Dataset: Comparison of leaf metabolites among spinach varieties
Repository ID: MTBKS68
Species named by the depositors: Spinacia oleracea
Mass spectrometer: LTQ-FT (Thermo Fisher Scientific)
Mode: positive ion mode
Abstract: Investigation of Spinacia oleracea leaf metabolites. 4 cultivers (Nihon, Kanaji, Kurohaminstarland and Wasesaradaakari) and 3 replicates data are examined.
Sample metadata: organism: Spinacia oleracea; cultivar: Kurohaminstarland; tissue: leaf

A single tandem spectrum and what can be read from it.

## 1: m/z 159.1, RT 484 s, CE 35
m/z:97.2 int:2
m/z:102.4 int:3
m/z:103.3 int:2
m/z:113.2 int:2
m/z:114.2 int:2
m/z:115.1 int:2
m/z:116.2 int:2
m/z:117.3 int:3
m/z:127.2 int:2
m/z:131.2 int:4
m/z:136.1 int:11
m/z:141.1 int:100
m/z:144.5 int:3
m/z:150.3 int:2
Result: Ion formula probably C7H15N2O2+. This spectrum alone may not be enough to confirm it.
